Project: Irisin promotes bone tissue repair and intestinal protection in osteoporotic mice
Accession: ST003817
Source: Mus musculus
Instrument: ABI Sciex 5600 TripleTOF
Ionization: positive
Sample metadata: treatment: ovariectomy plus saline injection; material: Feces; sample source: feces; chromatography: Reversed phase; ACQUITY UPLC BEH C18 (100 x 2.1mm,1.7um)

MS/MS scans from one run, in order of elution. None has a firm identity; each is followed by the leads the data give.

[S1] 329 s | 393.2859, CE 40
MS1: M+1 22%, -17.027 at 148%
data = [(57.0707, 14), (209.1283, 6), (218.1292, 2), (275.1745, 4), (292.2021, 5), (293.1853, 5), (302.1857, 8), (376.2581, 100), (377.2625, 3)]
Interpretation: The ion is C21H37N4O3+. This ion alone may not settle the call.

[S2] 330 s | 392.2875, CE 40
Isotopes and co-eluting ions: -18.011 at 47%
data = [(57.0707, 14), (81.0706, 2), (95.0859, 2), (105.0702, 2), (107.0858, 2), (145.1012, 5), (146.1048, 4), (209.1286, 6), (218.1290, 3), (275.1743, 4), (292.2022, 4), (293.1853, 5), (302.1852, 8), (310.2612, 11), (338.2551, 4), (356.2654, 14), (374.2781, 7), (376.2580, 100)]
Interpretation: The ion is C24H39O4+. What was isolated is the M+1 isotope of that ion.

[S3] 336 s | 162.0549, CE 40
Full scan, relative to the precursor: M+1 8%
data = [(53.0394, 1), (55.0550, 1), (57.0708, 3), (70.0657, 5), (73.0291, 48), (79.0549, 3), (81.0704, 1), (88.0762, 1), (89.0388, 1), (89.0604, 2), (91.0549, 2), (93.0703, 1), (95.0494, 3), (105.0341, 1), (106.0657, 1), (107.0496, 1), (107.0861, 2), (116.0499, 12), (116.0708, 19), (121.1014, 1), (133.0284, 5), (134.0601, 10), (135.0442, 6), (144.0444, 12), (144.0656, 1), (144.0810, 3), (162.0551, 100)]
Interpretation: C9H8NO2+; most likely C9H7NO2 as [M+H]+. No structure assigned. (p = 0.79).
Fragment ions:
- 162.0551 C9H8NO2+ (precursor)
- 144.0444 C9H6NO+ (loss of H2O)
- 135.0442 C8H7O2+ (loss of HCN)
- 134.0601 C8H8NO+ (loss of CO)
- 133.0284 C8H5O2+ (loss of CH3N)
- 116.0499 C8H6N+ (loss of CH2O2)
- 95.0494 C6H7O+ (loss of C3HNO)
- 79.0549 C6H7+ (loss of C3HNO2)
- 73.0291 C3H5O2+ (loss of C6H3N)

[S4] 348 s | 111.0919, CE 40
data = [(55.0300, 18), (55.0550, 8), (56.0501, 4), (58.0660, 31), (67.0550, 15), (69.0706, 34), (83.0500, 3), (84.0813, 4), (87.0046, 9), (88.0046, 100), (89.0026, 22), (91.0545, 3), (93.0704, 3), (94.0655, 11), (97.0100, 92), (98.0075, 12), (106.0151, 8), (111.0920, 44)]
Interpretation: Ion formula probably C6H11N2+. Some main peaks are unassigned, so the spectrum may be mixed. The spectrum may be mixed.

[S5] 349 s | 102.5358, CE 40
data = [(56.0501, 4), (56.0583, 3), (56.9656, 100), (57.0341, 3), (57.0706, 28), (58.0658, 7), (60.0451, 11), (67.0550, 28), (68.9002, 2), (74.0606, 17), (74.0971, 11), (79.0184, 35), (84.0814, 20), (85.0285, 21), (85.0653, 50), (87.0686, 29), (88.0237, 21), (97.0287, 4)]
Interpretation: Unknown. The spectrum may be mixed.

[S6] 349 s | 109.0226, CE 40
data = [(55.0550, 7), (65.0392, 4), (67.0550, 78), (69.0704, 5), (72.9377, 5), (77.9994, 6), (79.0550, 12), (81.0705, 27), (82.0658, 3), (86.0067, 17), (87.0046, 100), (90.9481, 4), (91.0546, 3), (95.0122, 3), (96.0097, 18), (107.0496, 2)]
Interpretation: Unassigned. The spectrum may be mixed.

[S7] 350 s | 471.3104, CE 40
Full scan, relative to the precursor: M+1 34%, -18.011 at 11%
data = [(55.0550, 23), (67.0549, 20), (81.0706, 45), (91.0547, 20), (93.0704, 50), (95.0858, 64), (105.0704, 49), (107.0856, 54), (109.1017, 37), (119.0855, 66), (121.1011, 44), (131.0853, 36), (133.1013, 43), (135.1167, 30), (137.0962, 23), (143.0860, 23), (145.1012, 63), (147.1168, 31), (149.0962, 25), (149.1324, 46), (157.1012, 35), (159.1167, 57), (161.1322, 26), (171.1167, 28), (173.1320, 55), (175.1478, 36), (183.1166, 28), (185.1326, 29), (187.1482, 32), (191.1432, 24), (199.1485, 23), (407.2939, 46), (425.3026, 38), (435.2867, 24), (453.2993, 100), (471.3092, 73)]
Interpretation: By mass alone: 171.1167 C13H15+, 157.1012 C12H13+, 149.1324 C11H17+, 147.1168 C11H15+, 145.1012 C11H13+, 143.0860 C11H11+, 135.1167 C10H15+, 133.1013 C10H13+, 131.0853 C10H11+, 121.1011 C9H13+, 119.0855 C9H11+, 109.1017 C8H13+, 107.0856 C8H11+, 105.0704 C8H9+, 95.0858 C7H11+, 93.0704 C7H9+, 91.0547 C7H7+, 81.0706 C6H9+, 67.0549 C5H7+, 55.0550 C4H7+. Often a marker: 91.0547 (benzyl or tropylium); isomers are possible.

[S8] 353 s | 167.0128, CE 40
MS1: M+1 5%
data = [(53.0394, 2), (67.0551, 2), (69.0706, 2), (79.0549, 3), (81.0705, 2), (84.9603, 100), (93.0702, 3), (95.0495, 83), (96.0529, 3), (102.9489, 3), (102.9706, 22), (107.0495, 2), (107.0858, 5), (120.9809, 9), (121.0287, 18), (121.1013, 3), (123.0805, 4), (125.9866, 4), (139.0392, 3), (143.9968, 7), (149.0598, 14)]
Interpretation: Likely inorganic or metal-containing ion. (p = 0.80)

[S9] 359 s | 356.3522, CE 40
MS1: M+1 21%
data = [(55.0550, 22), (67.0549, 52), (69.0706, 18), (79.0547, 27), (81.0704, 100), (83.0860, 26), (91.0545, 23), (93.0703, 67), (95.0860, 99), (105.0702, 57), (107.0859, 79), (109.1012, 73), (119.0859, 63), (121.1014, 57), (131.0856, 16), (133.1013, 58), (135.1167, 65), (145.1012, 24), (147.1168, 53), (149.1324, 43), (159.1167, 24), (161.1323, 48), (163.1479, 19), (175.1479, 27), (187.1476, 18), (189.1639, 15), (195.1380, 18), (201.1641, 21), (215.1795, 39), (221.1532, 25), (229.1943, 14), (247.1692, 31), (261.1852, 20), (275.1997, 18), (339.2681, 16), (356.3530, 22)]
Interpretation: Ion formula probably C22H46NO2+. (p = 0.52).
Fragment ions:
- 356.3530 C22H46NO2+ (precursor)
- 189.1639 C14H21+ (loss of C8H25NO2)
- 175.1479 C13H19+ (loss of C9H27NO2)
- 163.1479 C12H19+ (loss of C10H27NO2)
- 161.1323 C12H17+ (loss of C10H29NO2)
- 149.1324 C11H17+
- 147.1168 C11H15+
- 135.1167 C10H15+
- 133.1013 C10H13+
- 121.1014 C9H13+
- 119.0859 C9H11+
- 109.1012 C8H13+
- 107.0859 C8H11+
- 105.0702 C8H9+
- 95.0860 C7H11+
- 93.0703 C7H9+
- 91.0545 C7H7+
- 83.0860 C6H11+
- 81.0704 C6H9+
- 79.0547 C6H7+
- 69.0706 C5H9+
- 67.0549 C5H7+
- 55.0550 C4H7+

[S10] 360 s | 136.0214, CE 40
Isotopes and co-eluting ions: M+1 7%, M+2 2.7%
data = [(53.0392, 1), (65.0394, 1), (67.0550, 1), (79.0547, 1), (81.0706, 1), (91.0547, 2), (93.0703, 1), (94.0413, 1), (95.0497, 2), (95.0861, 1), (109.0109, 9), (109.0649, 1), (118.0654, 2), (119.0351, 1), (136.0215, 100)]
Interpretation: The ion is C7H6NS+.

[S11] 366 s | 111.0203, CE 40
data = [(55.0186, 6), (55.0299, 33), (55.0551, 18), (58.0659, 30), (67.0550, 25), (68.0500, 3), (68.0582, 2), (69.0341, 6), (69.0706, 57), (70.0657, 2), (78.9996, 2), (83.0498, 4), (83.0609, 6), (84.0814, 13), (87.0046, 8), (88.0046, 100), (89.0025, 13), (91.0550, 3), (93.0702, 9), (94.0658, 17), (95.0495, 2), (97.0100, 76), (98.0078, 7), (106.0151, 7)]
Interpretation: By mass alone: 55.0299 C2H3N2+, 55.0186 C3H3O+. The spectrum may be mixed.

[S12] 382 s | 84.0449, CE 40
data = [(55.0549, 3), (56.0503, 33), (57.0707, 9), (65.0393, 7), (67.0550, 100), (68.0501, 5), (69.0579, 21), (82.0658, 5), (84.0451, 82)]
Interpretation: Mass differences fit CO to 56.0503. By mass alone: 56.0503 C3H6N+. The spectrum may be mixed.

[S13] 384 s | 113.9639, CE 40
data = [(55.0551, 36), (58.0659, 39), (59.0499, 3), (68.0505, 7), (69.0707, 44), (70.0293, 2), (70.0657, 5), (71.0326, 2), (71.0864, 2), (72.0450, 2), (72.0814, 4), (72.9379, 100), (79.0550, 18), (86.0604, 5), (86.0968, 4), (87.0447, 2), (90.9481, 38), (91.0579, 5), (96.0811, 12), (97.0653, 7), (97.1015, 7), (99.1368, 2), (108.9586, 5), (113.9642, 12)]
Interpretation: Unknown. The spectrum may be mixed.

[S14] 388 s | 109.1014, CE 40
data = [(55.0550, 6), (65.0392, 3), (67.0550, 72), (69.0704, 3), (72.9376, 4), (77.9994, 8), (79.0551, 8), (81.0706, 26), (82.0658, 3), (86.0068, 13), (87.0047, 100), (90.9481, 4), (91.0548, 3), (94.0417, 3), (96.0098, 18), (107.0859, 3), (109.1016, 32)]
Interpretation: The ion is C8H13+. The spectrum may be mixed.

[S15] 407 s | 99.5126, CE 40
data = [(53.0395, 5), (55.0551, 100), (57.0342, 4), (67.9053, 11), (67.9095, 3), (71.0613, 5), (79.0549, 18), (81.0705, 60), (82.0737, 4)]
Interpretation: No annotation. The spectrum may be mixed.

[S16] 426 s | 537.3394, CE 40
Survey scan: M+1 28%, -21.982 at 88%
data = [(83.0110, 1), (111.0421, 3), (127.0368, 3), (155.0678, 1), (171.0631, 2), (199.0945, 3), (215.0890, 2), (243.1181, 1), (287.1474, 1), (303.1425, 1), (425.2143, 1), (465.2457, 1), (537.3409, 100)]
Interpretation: Tentatively CC(C)(C)CC(C)(C)c1ccc(OCCOCCOCCOCCOCCOCCOCCO)cc1 (C28H50O8, [M+Na]+). Class: Benzene and substituted derivatives. (p = 0.64).
Candidates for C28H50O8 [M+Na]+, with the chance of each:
- CC(C)(C)CC(C)(C)c1ccc(OCCOCCOCCOCCOCCOCCOCCO)cc1 (0.64)
- other (0.36)
Fragment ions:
- 537.3409 C28H50NaO8+ (precursor)
- 465.2457 C23H38NaO8+ (loss of C5H12)
- 425.2143 C20H34NaO8+ (loss of C8H16)
- 303.1425 C12H24NaO7+
- 287.1474 C12H24NaO6+
- 243.1181 C19H15+
- 215.0890 C8H16NaO5+
- 199.0945 C8H16NaO4+
- 171.0631 C6H12NaO4+
- 155.0678 C6H12NaO3+
- 127.0368 C4H8NaO3+
- 111.0421 C4H8NaO2+
- 83.0110 C2H4NaO2+
